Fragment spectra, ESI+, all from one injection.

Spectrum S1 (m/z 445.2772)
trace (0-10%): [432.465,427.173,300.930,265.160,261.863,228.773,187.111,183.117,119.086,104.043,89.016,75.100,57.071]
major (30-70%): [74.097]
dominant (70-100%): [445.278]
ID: Small ions: 119.086 C9H11+, 74.097 C4H12N+. Observed at 6.5 min.

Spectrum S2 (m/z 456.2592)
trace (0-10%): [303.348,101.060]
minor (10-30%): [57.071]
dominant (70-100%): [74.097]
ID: Small ions: 74.097 C4H12N+. Formula candidates: C23H38NO8+, score 0.36. Observed at 6.5 min.

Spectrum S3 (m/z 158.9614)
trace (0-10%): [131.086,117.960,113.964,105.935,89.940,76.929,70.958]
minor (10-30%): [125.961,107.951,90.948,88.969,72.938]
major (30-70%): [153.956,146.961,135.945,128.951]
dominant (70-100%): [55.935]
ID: Reads as inorganic or metal-containing ion. Observed at 6.5 min.

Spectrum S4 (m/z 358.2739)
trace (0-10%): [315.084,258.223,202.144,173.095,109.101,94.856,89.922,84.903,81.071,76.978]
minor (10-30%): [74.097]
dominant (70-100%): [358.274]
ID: Ion formula probably C23H36NO2+. Observed at 6.5 min.
Peaks: m/z 358.274 C23H36NO2+ (precursor); m/z 258.223 C18H28N+ (C5H8O2 lost); m/z 109.101 C8H13+; m/z 81.071 C6H9+; m/z 74.097 C4H12N+

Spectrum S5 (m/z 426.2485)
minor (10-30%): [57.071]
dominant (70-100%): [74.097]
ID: Ion formula probably C22H36NO7+. This scan alone may not settle the call. Observed at 6.5 min.
Peaks: m/z 74.097 C4H12N+; m/z 57.071 C4H9+

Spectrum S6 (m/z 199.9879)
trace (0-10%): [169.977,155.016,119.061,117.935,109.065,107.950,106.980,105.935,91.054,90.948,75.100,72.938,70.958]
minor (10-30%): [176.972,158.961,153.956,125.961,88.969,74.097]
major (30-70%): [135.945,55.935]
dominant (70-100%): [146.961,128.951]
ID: Reads as inorganic or metal-containing ion. Observed at 6.5 min.

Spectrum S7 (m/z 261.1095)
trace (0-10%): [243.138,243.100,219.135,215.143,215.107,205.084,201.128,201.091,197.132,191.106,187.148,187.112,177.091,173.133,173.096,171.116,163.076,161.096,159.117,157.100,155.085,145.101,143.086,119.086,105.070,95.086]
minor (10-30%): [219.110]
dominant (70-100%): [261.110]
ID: Ion formula probably C13H18NaO4+. Observed at 6.5 min.
Peaks: m/z 261.110 C13H18NaO4+ (precursor); m/z 243.100 C13H16NaO3+ (H2O lost); m/z 205.084 C10H14NaO3+ (C3H4O lost); m/z 201.091 C13H13O2+ (H5NaO2 lost); m/z 191.106 C12H15O2+ (CH3NaO2 lost); m/z 187.112 C13H15O+ (H3NaO3 lost); m/z 177.091 C11H13O2+ (C2H5NaO2 lost); m/z 173.096 C12H13O+ (CH5NaO3 lost); m/z 163.076 C10H11O2+ (C3H7NaO2 lost); m/z 161.096 C11H13O+ (C2H5NaO3 lost); m/z 159.117 C12H15+ (CH3NaO4 lost); m/z 155.085 C12H11+ (CH7NaO4 lost); m/z 145.101 C11H13+ (C2H5NaO4 lost); m/z 143.086 C11H11+ (C2H7NaO4 lost); m/z 119.086 C9H11+ (C4H7NaO4 lost); m/z 105.070 C8H9+ (C5H9NaO4 lost); m/z 95.086 C7H11+ (C6H7NaO4 lost)

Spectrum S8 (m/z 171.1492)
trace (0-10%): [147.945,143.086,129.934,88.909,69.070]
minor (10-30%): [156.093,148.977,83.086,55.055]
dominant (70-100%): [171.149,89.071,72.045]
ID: [M+H]+ of C9H18N2O; best candidate, uncertain: 3-Cyclohexyl-1,1-dimethylurea, CN(C)C(=O)NC1CCCCC1. Observed at 6.6 min.
Structure candidates for C9H18N2O [M+H]+, most likely first: 0.54 3-Cyclohexyl-1,1-dimethylurea, CN(C)C(=O)NC1CCCCC1; 0.46 other
Peaks: m/z 171.149 C9H19N2O+ (precursor); m/z 89.071 C3H9N2O+ (C6H10 lost); m/z 83.086 C6H11+ (C3H8N2O lost); m/z 72.045 C3H6NO+ (C6H13N lost); m/z 69.070 C5H9+ (C4H10N2O lost); m/z 55.055 C4H7+ (C5H12N2O lost)

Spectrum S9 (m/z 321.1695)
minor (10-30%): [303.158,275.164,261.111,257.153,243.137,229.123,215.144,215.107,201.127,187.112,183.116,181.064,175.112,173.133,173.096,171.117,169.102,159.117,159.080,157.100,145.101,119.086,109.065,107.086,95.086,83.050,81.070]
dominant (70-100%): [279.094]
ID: Likely formula C18H24O5 ([M+H]+, ion C18H25O5+). Observed at 6.6 min.
Peaks: m/z 275.164 C17H23O3+ (CH2O2 lost); m/z 229.123 C15H17O2+ (C3H8O3 lost); m/z 215.144 C15H19O+ (C3H6O4 lost); m/z 215.107 C14H15O2+ (C4H10O3 lost); m/z 201.127 C14H17O+ (C4H8O4 lost); m/z 187.112 C13H15O+ (C5H10O4 lost); m/z 175.112 C12H15O+ (C6H10O4 lost); m/z 173.133 C13H17+ (C5H8O5 lost); m/z 173.096 C12H13O+ (C6H12O4 lost); m/z 171.117 C13H15+ (C5H10O5 lost); m/z 169.102 C13H13+ (C5H12O5 lost); m/z 159.117 C12H15+ (C6H10O5 lost); m/z 159.080 C11H11O+ (C7H14O4 lost); m/z 145.101 C11H13+ (C7H12O5 lost); m/z 119.086 C9H11+; m/z 109.065 C7H9O+; m/z 107.086 C8H11+; m/z 95.086 C7H11+; m/z 83.050 C5H7O+; m/z 81.070 C6H9+

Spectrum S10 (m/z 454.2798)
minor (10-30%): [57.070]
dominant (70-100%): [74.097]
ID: Ion formula probably C24H40NO7+. This scan alone may not settle the call. Observed at 6.8 min.
Peaks: m/z 74.097 C4H12N+; m/z 57.070 C4H9+

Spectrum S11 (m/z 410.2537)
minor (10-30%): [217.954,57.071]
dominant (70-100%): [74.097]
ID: Ion formula probably C22H36NO6+. Observed at 6.8 min.
Structure candidates for C22H35NO6 [M+H]+, most likely first: 0.25 CCCCNC(=O)C1OC2OC3(CCCCC3)OC2C2OC3(CCCCC3)OC12; 0.75 other
Peaks: m/z 74.097 C4H12N+; m/z 57.071 C4H9+

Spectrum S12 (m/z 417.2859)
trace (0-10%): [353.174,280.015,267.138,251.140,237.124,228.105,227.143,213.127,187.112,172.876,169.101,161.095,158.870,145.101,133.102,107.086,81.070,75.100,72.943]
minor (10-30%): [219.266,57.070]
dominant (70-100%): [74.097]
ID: Small ions: 145.101 C11H13+, 107.086 C8H11+, 81.070 C6H9+, 74.097 C4H12N+, 57.070 C4H9+. Formula candidates: C23H37N4O3+, score 0.15. Observed at 6.9 min.

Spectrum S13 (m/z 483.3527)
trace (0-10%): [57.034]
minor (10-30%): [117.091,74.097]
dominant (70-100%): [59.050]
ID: [M+H]+ of C24H50O9; probably PPG (8), CC(O)COC(C)COC(C)COC(C)COC(C)COC(C)COC(C)COC(C)CO or a near isomer. Class: Organooxygen compounds. Observed at 6.9 min.
Structure candidates for C24H50O9 [M+H]+, most likely first: 0.43 PPG (8), CC(O)COC(C)COC(C)COC(C)COC(C)COC(C)COC(C)COC(C)CO; 0.06 CC(O)COC(C)COC(C)COC(C)COCC(C)OCC(C)OCC(C)OCC(C)O; 0.51 other
Peaks: m/z 117.091 C6H13O2+; m/z 59.050 C3H7O+; m/z 57.034 C3H5O+

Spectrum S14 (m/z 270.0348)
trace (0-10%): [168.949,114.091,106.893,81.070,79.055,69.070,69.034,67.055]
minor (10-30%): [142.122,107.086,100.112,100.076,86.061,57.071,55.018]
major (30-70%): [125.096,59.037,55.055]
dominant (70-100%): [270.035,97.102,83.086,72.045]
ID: Small ions: 72.045 C3H6NO+, 69.070 C5H9+, 69.034 C4H5O+, 55.018 C3H3O+. Observed at 7.0 min.

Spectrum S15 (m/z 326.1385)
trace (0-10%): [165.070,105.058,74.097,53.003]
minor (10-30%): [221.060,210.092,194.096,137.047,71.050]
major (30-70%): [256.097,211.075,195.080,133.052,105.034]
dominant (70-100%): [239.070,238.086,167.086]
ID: Likely formula C19H19NO4 ([M+H]+, ion C19H20NO4+). Observed at 7.0 min.
Peaks: m/z 256.097 C15H14NO3+ (C4H6O lost); m/z 239.070 C15H11O3+ (C4H9NO lost); m/z 238.086 C15H12NO2+ (C4H8O2 lost); m/z 221.060 C15H9O2+ (C4H11NO2 lost); m/z 211.075 C14H11O2+ (C5H9NO2 lost); m/z 210.092 C14H12NO+ (C5H8O3 lost); m/z 195.080 C14H11O+ (C5H9NO3 lost); m/z 167.086 C13H11+ (C6H9NO4 lost); m/z 165.070 C13H9+ (C6H11NO4 lost); m/z 137.047 C7H7NO2+•; m/z 133.052 C8H7NO+•; m/z 105.034 C7H5O+; m/z 74.097 C4H12N+; m/z 71.050 C4H7O+; m/z 53.003 C3HO+

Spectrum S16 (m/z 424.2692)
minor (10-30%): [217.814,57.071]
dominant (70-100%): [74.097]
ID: Ion formula probably C23H38NO6+. Another ion of the same compound would help confirm this. Observed at 7.0 min.
Peaks: m/z 74.097 C4H12N+; m/z 57.071 C4H9+

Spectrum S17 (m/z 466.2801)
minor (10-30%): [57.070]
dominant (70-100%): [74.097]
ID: Formula candidates: C25H40NO7+, score 0.67. Under C25H40NO7+: main product ions: 74.097 C4H12N+, 57.070 C4H9+. Observed at 7.0 min.

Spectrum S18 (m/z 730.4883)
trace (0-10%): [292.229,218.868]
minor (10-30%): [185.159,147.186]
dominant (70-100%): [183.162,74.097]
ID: Small ions: 74.097 C4H12N+. Formula candidates: C42H68NO9+, score 0.46. Observed at 7.0 min.

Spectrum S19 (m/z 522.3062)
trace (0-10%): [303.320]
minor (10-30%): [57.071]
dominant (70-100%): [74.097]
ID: Ion formula probably C28H44NO8+. Observed at 7.0 min.
Peaks: m/z 74.097 C4H12N+; m/z 57.071 C4H9+

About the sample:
Source given for the study: environmental samples
Acquired on: Q Exactive
Study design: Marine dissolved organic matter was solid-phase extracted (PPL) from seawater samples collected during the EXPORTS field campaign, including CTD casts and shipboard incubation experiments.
Method: LC-MS/MS positive mode, Q Exactive
Material: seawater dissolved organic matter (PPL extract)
Setting: CTD cast seawater
Project: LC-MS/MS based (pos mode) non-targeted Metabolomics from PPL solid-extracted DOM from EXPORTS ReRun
